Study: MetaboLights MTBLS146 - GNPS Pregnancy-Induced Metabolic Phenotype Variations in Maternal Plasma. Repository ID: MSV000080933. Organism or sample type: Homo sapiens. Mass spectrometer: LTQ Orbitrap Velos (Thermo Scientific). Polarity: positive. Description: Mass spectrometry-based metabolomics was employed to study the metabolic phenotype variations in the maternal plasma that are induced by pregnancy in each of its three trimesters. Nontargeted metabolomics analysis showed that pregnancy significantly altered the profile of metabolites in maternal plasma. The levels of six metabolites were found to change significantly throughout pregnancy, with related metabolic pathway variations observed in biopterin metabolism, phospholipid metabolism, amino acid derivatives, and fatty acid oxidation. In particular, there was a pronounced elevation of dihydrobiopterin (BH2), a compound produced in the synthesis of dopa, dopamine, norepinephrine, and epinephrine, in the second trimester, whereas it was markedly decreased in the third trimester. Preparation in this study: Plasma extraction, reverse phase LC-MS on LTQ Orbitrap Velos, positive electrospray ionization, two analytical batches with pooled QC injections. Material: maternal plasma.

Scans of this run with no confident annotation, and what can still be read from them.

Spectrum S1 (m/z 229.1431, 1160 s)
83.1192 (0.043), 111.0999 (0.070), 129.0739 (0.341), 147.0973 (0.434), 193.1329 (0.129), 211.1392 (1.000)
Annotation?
Ion formula C12H21O4+; adduct and structure open. A better scan would help confirm this. Much of the strong signal is not assigned to this ion.

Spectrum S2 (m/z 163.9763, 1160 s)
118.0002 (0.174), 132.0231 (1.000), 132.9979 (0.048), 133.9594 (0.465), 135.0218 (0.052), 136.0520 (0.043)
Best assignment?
Likely inorganic or metal-containing ion. A better scan would help confirm this. Confidence 0.75.

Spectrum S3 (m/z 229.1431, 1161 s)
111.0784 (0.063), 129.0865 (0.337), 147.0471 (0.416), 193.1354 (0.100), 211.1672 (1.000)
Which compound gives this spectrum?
Best ion formula, uncertain: C12H21O4+. A better scan would help confirm this. Much of the strong signal is not assigned to this ion.

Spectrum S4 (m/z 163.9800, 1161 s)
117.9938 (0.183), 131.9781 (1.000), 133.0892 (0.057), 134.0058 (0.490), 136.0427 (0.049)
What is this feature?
Likely inorganic or metal-containing ion. A better scan would help confirm this. Confidence 0.78.

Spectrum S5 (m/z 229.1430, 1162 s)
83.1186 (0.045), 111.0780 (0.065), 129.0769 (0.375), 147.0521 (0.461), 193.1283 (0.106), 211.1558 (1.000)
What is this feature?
Ion formula C12H21O4+; adduct and structure open. A better scan would help confirm this. Much of the strong signal is not assigned to this ion.

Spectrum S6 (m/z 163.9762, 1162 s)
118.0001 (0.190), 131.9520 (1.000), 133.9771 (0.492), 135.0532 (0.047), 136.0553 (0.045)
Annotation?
Likely inorganic or metal-containing ion. A better scan would help confirm this. Confidence 0.75.

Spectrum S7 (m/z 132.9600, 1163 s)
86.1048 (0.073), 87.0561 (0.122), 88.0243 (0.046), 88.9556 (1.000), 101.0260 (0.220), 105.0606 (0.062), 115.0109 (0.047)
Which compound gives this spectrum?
Likely inorganic or metal-containing ion. A better scan would help confirm this. Confidence 0.78.

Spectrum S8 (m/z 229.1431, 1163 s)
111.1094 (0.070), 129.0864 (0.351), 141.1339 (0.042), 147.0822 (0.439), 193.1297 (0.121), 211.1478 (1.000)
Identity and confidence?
Best ion formula, uncertain: C12H21O4+. A better scan would help confirm this. Much of the strong signal is not assigned to this ion.

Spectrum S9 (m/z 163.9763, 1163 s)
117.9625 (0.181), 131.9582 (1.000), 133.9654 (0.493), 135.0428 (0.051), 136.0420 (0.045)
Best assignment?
Likely inorganic or metal-containing ion. A better scan would help confirm this. Confidence 0.76.

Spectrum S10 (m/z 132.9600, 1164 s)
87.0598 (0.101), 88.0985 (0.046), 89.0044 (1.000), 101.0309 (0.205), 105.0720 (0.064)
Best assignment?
Likely inorganic or metal-containing ion. A better scan would help confirm this. Confidence 0.78.

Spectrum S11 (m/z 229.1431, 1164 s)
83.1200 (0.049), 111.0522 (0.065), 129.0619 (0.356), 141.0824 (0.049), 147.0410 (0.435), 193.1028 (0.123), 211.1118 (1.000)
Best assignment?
Best ion formula, uncertain: C12H21O4+. A better scan would help confirm this. Much of the strong signal is not assigned to this ion.

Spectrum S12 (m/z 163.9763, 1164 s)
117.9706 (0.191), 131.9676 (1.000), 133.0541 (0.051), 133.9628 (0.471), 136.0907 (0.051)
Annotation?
Likely inorganic or metal-containing ion. A better scan would help confirm this. Confidence 0.78.

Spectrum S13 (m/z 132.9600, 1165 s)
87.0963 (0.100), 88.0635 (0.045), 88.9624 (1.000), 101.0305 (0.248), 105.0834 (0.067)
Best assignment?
Likely inorganic or metal-containing ion. A better scan would help confirm this. Confidence 0.78.

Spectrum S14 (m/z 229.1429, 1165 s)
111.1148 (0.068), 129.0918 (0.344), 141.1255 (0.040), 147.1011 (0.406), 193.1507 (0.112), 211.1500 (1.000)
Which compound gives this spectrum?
Best ion formula, uncertain: C12H21O4+. A better scan would help confirm this. Much of the strong signal is not assigned to this ion.

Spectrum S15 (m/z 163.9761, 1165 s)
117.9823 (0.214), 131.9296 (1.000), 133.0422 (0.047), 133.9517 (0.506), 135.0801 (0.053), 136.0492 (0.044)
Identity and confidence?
Likely inorganic or metal-containing ion. A better scan would help confirm this. Confidence 0.71.

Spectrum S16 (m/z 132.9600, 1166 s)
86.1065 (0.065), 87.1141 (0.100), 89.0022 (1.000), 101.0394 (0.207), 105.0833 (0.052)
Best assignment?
Likely inorganic or metal-containing ion. A better scan would help confirm this. Confidence 0.78.

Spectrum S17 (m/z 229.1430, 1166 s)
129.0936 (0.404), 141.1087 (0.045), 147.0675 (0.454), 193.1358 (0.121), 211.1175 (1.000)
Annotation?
Ion formula C12H21O4+; adduct and structure open. A better scan would help confirm this. Much of the strong signal is not assigned to this ion.

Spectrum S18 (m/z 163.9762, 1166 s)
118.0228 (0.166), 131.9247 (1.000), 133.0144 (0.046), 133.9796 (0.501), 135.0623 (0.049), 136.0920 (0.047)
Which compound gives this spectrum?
Likely inorganic or metal-containing ion. A better scan would help confirm this. Confidence 0.74.

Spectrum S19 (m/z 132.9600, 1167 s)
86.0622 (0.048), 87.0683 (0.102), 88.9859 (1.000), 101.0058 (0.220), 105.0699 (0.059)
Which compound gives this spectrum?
Likely inorganic or metal-containing ion. A better scan would help confirm this. Confidence 0.78.

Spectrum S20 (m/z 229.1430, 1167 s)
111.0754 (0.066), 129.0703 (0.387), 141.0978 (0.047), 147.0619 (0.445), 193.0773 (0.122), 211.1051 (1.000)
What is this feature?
Ion formula C12H21O4+; adduct and structure open. A better scan would help confirm this. Much of the strong signal is not assigned to this ion.

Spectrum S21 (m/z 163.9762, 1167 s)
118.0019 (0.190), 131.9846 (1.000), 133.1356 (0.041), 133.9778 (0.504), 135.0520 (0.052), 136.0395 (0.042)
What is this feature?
Reads as nickel adduct ion (NiC7H6O+). A better scan would help confirm this. Confidence 0.69.

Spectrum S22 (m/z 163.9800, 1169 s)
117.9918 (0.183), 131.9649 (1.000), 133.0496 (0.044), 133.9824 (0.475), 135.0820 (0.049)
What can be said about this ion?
Likely inorganic or metal-containing ion. A better scan would help confirm this. Confidence 0.78.

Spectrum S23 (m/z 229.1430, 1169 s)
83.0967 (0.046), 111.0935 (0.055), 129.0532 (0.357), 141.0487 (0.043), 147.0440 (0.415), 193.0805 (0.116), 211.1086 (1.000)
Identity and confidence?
Best ion formula, uncertain: C12H21O4+. A better scan would help confirm this. Much of the strong signal is not assigned to this ion.

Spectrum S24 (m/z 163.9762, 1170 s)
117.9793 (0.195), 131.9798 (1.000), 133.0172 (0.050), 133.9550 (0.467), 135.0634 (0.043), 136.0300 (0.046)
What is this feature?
Reads as nickel adduct ion (NiC7H6O+). Confidence 0.71.

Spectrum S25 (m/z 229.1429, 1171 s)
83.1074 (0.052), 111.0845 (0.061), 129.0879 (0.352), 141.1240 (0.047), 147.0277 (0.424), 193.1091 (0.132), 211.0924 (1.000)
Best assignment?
Best ion formula, uncertain: C12H21O4+. A better scan would help confirm this. Much of the strong signal is not assigned to this ion.

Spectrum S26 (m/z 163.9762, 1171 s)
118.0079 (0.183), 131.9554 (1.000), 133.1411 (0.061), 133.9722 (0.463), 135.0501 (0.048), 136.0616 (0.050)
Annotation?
Likely inorganic or metal-containing ion. A better scan would help confirm this. Confidence 0.72.

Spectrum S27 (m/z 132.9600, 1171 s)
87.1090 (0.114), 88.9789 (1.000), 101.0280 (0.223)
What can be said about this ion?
Likely inorganic or metal-containing ion. A better scan would help confirm this. Confidence 0.78.

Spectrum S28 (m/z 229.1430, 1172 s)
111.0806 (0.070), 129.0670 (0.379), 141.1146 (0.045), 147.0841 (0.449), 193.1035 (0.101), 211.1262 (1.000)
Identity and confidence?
Best ion formula, uncertain: C12H21O4+. A better scan would help confirm this. Much of the strong signal is not assigned to this ion.

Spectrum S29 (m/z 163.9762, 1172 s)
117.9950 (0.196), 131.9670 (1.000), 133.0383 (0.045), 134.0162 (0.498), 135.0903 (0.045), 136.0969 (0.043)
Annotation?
Likely inorganic or metal-containing ion. A better scan would help confirm this. Confidence 0.69.
